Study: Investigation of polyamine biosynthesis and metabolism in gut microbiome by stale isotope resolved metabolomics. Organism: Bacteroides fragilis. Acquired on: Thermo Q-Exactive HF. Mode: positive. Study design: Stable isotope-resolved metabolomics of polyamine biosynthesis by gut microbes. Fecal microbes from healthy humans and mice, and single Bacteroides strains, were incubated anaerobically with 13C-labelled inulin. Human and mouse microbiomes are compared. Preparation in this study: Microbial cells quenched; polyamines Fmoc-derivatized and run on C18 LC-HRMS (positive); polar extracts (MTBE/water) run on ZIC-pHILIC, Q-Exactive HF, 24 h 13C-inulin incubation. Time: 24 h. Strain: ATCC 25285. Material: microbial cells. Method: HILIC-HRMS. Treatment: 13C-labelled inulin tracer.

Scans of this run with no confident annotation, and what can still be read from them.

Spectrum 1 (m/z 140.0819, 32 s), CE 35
56.0503:28 [C3H6N+]; 82.0658:43 [C5H8N+]; 85.0767:25 [C4H9N2+]; 97.0766:24 [C5H9N2+]; 98.0718:42 [C4H8N3+]; 99.0922:68; 112.0873:24 [C5H10N3+]; 122.0716:39 [C6H8N3+]; 123.0920:55; 140.0821:100 [C6H10N3O+ (precursor)]
Which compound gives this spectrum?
Ion C6H10N3O+, likely [M+H]+ of C6H9N3O; structure open. This scan alone may not settle the call. (p = 0.85) The spectrum may be mixed.
Candidates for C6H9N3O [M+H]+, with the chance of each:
- 4-Amino-5-hydroxymethyl-2-methylpyrimidine, Cc1ncc(CO)c(=N)[nH]1 0.27
- histidinal, NC(C=O)Cc1c[nH]cn1 0.03
- other 0.70

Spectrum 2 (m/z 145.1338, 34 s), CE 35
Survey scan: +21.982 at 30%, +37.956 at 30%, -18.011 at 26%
56.0503:49 [C3H6N+]; 72.0816:56 [C4H10N+]; 85.0654:31 [C5H9O+]; 88.0764:33 [C4H10NO+]; 100.1128:32 [C6H14N+]; 102.0919:43 [C5H12NO+]; 103.0872:32 [C4H11N2O+]; 126.8351:31; 127.0868:100; 128.0707:32
Best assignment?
Ion C7H17N2O+, likely [M+H]+ of C7H16N2O; structure open. (p = 0.86).
Candidates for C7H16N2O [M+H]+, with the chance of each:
- Milacemide, CCCCCNCC(N)=O 0.13
- other 0.87

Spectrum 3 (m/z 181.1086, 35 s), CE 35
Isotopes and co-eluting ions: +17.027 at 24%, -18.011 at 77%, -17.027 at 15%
110.0718:13 [C5H8N3+]; 122.0717:19 [C6H8N3+]; 136.0871:19 [C7H10N3+]; 138.1029:18 [C7H12N3+]; 139.0981:23 [C6H11N4+]; 139.1231:33; 162.1026:12; 163.0982:15 [C8H11N4+]; 164.1185:15; 181.1087:100 [C8H13N4O+ (precursor)]
Annotation?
Ion formula probably C8H13N4O+. (p = 0.78)

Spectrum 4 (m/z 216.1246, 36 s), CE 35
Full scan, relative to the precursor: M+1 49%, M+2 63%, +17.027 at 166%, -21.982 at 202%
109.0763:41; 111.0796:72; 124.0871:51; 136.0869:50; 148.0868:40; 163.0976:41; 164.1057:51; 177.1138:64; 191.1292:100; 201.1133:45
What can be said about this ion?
By mass alone: 136.0869 C7H10N3+, 124.0871 C6H10N3+, 109.0763 C6H9N2+.

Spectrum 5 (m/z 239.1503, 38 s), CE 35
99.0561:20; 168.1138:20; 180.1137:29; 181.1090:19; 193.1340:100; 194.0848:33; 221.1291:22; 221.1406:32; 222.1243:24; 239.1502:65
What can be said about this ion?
Mass differences fit H2O to 221.1406. By mass alone: 168.1138 C8H14N3O+, 99.0561 C4H7N2O+. The spectrum may be mixed.

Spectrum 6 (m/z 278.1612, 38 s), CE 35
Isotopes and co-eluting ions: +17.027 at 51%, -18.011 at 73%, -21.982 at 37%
111.0920:20 [C6H11N2+]; 124.0873:31 [C6H10N3+]; 138.1029:21 [C7H12N3+]; 149.0237:100; 150.1031:20 [C8H12N3+]; 166.0978:29 [C8H12N3O+]; 177.1140:24; 219.1242:28 [C11H15N4O+]; 233.1397:23 [C12H17N4O+]; 278.1614:100 [C13H20N5O2+ (precursor)]
Identity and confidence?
Ion formula probably C13H20N5O2+. Another ion of the same compound would help confirm this. (p = 0.81)

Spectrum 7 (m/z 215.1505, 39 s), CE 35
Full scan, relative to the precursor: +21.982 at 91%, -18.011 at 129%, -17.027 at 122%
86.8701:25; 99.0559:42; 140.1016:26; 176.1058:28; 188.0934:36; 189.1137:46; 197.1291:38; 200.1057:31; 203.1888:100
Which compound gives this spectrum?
Ion formula C9H19N4O2+; adduct and structure open. Another ion of the same compound would help confirm this.

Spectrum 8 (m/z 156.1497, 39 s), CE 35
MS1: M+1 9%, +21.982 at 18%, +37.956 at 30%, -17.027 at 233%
56.0504:7 [C3H6N+]; 70.0659:11 [C4H8N+]; 73.0768:5 [C3H9N2+]; 96.0814:13 [C6H10N+]; 111.0921:5 [C6H11N2+]; 112.0873:5 [C5H10N3+]; 113.1078:100 [C6H13N2+]; 114.0667:6; 114.0918:25; 139.1232:15 [C8H15N2+]
Annotation?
Ion C8H18N3+, likely [M+H]+ of C8H17N3; structure open. (p = 0.81)

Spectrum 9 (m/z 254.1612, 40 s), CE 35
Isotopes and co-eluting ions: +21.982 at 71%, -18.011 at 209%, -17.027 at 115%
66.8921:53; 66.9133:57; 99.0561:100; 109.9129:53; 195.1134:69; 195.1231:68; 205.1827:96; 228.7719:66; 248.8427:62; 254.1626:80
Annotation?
Ion formula probably C11H20N5O2+. Another ion of the same compound would help confirm this.

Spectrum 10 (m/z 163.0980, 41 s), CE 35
55.0551:10 [C4H7+]; 57.0708:19 [C4H9+]; 83.0862:4; 89.0604:24; 101.0966:4; 107.0708:4; 113.9642:5; 122.0717:8 [C6H8N3+]; 136.0872:13 [C7H10N3+]; 163.0981:100 [C8H11N4+ (precursor)]
Which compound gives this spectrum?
Ion formula C8H11N4+; adduct and structure open. Another ion of the same compound would help confirm this. (p = 0.97) The spectrum may be mixed.

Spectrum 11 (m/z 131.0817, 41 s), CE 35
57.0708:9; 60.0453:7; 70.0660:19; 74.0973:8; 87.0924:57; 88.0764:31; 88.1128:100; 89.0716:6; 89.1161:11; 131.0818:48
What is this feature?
Ion C5H11N2O2+, likely [M+H]+ of C5H10N2O2; structure open. The spectrum may be mixed.

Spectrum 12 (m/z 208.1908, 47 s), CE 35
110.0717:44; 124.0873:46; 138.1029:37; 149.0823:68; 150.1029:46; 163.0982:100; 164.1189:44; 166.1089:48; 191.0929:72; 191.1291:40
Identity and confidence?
No confident match or formula. The spectrum may be mixed.

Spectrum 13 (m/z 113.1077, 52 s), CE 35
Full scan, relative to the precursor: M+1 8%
58.0660:5 [C3H8N+]; 69.0707:6 [C5H9+]; 70.0659:70 [C4H8N+]; 71.0611:12 [C3H7N2+]; 72.0816:6 [C4H10N+]; 79.0550:14; 85.0767:5 [C4H9N2+]; 95.0610:10; 96.0814:100 [C6H10N+]; 113.1078:57 [C6H13N2+ (precursor)]
What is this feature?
Ion C6H13N2+, likely [M+H]+ of C6H12N2; structure open. (p = 0.87)

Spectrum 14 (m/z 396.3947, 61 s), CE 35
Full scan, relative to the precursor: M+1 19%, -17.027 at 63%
54.9487:4; 59.0612:100 [C2H7N2+]; 99.1197:5; 117.8712:4; 118.8994:5; 175.0364:4; 182.9661:5; 256.8649:5; 272.7058:6; 304.8719:21
Which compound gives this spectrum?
Ion formula probably C24H50N3O+. Another ion of the same compound would help confirm this. (p = 0.83)

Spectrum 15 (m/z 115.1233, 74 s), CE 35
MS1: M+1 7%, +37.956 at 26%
55.0551:20 [C4H7+]; 56.0503:8 [C3H6N+]; 69.0707:11 [C5H9+]; 70.0659:16 [C4H8N+]; 71.0612:9 [C3H7N2+]; 72.0815:100 [C4H10N+]; 79.0549:16; 96.0812:13; 98.0970:9 [C6H12N+]; 115.1236:7 [C6H15N2+ (precursor)]
What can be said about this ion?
Ion C6H15N2+, likely [M+H]+ of C6H14N2; structure open. (p = 0.86)

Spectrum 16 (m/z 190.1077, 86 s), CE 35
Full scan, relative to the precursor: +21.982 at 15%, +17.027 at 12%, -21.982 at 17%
61.0899:5; 68.9531:5; 72.0374:4; 81.0452:4; 82.0583:5; 98.0606:47 [C5H8NO+]; 116.0710:100 [C5H10NO2+]; 149.0822:4 [C6H13O4+]; 163.0981:4; 190.1080:47 [C8H16NO4+ (precursor)]
Which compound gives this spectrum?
Ion formula C8H16NO4+; adduct and structure open. This scan alone may not settle the call. (p = 0.92)

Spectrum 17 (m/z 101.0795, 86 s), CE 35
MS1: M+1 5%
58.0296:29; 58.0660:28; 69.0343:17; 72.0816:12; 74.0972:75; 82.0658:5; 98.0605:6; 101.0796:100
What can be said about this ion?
No annotation.

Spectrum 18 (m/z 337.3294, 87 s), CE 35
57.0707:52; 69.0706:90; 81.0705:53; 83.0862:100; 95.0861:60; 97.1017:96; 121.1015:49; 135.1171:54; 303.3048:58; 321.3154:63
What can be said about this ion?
Likely the lipid FA 22:2 amide (C22H41NO, [M+H]+). What was isolated is the M+1 isotope of that ion. (p = 0.83)

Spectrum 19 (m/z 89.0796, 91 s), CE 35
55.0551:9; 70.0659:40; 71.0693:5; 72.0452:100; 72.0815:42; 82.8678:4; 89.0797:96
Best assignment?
No annotation. The spectrum may be mixed.

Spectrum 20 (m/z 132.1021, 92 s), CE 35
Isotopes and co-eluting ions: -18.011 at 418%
60.0453:23 [C2H6NO+]; 70.0659:30 [C4H8N+]; 72.0815:22 [C4H10N+]; 83.9206:14; 86.0969:15 [C5H12N+]; 88.0763:100 [C4H10NO+]; 88.1127:23 [C5H14N+]; 89.1161:20; 110.1086:17
Which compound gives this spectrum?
Ion C6H14NO2+, likely [M+H]+ of C6H13NO2; structure open. (p = 0.78).
Candidates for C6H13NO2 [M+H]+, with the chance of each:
- 4-(2-Hydroxyethyl)morpholine, OCCN1CCOCC1 0.16
- other 0.84

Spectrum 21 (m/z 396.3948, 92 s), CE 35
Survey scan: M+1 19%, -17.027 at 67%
51.0057:5; 54.0409:6; 58.9347:6; 59.0612:100 [C2H7N2+]; 63.0103:5; 86.0411:6; 143.0945:7; 202.1078:13; 267.9631:6; 304.8689:40
Which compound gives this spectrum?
Ion formula probably C24H50N3O+. Another ion of the same compound would help confirm this. (p = 0.85)

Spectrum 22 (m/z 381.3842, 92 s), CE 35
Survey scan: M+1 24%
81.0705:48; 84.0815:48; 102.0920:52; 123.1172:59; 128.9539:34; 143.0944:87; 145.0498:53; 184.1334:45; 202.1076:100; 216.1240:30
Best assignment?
By mass alone: 123.1172 C9H15+, 102.0920 C5H12NO+, 84.0815 C5H10N+, 81.0705 C6H9+.

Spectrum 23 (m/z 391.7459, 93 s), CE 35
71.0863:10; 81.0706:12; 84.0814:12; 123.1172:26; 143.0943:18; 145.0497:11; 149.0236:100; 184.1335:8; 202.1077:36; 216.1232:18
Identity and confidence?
By mass alone: 123.1172 C9H15+, 84.0814 C5H10N+, 81.0706 C6H9+, 71.0863 C5H11+. The spectrum may be mixed.

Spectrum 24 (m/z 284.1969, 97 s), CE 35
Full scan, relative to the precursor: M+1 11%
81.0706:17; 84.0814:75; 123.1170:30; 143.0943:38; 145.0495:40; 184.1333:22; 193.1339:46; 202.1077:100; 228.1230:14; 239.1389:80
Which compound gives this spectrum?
Mass differences fit C2H7N to 239.1389, C3H9NO2 to 193.1339. By mass alone: 123.1170 C9H15+, 84.0814 C5H10N+, 81.0706 C6H9+.

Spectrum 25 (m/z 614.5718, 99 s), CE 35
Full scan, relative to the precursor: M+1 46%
57.0707:39 [C4H9+]; 71.0863:36 [C5H11+]; 81.0705:35 [C6H9+]; 91.0579:46; 95.0861:40 [C7H11+]; 301.0590:48; 313.2739:100 [C19H37O3+]; 341.3054:91 [C21H41O3+]; 357.0670:48; 579.5366:55 [C37H71O4+]
What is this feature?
Ion formula probably C37H76NO5+. Likely class: Glycerolipids. (p = 0.83)

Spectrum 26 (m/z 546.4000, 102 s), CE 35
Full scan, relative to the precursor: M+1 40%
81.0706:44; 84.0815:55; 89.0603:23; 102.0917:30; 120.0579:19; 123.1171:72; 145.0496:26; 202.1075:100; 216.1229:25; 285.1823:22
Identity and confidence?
By mass alone: 123.1171 C9H15+, 102.0917 C5H12NO+, 89.0603 C4H9O2+, 84.0815 C5H10N+, 81.0706 C6H9+.

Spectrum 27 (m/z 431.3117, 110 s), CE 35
81.0706:10 [C6H9+]; 106.0504:16 [C3H8NO3+]; 115.0394:14 [C5H7O3+]; 119.0859:50 [C9H11+]; 123.1172:26 [C9H15+]; 135.0807:21 [C9H11O+]; 145.0610:32 [C5H9N2O3+]; 159.0654:32 [C7H11O4+]; 216.1233:100 [C10H18NO4+]; 217.1268:32
Annotation?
Ion formula probably C22H43N2O6+. This spectrum alone may not be enough to confirm it. (p = 0.64) The spectrum may be mixed.
Candidates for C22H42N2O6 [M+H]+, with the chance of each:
- N-3-hydroxy-13-methyl-hexadecanoyl glycyl-serine, CC(C)CCCCCCCCCCCC(O)CC(=O)NCC(=O)NC(CO)C(=O)O 0.06
- CCCCCCCCCCCCCCC(O)CC(=O)NCC(=O)NC(CO)C(=O)O (in silico) 0.04
- other 0.90

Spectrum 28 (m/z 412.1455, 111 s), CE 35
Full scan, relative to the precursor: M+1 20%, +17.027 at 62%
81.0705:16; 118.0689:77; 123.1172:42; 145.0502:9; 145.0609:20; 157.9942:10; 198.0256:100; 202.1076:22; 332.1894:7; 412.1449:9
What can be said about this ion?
By mass alone: 145.0609 C5H9N2O3+, 145.0502 C6H9O4+, 123.1172 C9H15+, 81.0705 C6H9+.

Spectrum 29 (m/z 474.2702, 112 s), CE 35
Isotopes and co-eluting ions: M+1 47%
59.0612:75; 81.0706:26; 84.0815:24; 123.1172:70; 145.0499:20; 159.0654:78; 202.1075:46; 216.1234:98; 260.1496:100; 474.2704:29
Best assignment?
Ranked ion formulas (unconfirmed): C23H40NO9+ (82% of fragment height). If C23H40NO9+: main product ions: 260.1496 C12H22NO5+, 216.1234 C10H18NO4+, 202.1075 C9H16NO4+, 159.0654 C7H11O4+, 145.0499 C6H9O4+, 123.1172 C9H15+, 81.0706 C6H9+.

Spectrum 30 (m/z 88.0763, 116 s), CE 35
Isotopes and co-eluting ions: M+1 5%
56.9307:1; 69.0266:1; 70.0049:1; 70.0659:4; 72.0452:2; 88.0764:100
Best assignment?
Mass differences fit H2O to 70.0659. By mass alone: 72.0452 C3H6NO+, 70.0659 C4H8N+.

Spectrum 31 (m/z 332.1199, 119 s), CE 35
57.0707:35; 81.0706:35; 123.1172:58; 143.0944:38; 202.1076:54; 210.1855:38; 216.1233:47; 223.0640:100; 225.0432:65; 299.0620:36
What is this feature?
By mass alone: 123.1172 C9H15+, 81.0706 C6H9+. The spectrum may be mixed.

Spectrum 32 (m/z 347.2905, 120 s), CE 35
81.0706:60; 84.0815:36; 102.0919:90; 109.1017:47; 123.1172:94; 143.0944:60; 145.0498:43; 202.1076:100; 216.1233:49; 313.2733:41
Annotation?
Ranked ion formulas (unconfirmed): C18H39N2O4+ (67% of fragment height). If C18H39N2O4+: peaks explained: 145.0498 C6H9O4+, 123.1172 C9H15+, 109.1017 C8H13+, 102.0919 C5H12NO+, 84.0815 C5H10N+, 81.0706 C6H9+. The spectrum may be mixed.

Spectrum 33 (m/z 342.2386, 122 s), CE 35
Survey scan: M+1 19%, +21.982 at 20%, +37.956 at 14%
70.0659:58 [C4H8N+]; 81.0705:13 [C6H9+]; 86.0971:35 [C5H12N+]; 116.0710:15 [C5H10NO2+]; 123.1173:13 [C9H15+]; 143.0945:14; 183.1493:14 [C10H19N2O+]; 202.1076:19 [C9H16NO4+]; 229.1551:100 [C11H21N2O3+]; 295.2022:13 [C16H27N2O3+]
What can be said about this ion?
Ion C17H32N3O4+, likely [M+H]+ of C17H31N3O4; structure open. (p = 0.99).
Candidates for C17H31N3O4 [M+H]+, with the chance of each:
- diprotin A, CCC(C)C(N)C(=O)N1CCCC1C(=O)NC(C(=O)O)C(C)CC 0.08
- Ile-Pro-Leu, CCC(C)C(N)C(=O)N1CCCC1C(=O)NC(CC(C)C)C(=O)O 0.04
- Ile-Ile-Pro, CCC(C)C(N)C(=O)NC(C(=O)N1CCCC1C(=O)O)C(C)CC 0.04
- other 0.84

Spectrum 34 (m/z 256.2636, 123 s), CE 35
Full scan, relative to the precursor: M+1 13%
57.0708:3 [C4H9+]; 71.0864:1 [C5H11+]; 74.0608:2 [C3H8NO+]; 81.0706:1 [C6H9+]; 88.0763:8 [C4H10NO+]; 102.0919:7 [C5H12NO+]; 116.1075:2 [C6H14NO+]; 123.1173:1 [C9H15+]; 202.1079:1; 256.2637:100 [C16H34NO+ (precursor)]
Annotation?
Likely Palmitamide, CCCCCCCCCCCCCCCC(N)=O or a close isomer (C16H33NO, [M+H]+). Likely class: Fatty Acyls. (p = 0.87).
Candidates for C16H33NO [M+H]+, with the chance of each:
- Palmitamide, CCCCCCCCCCCCCCCC(N)=O 0.87
- other 0.13
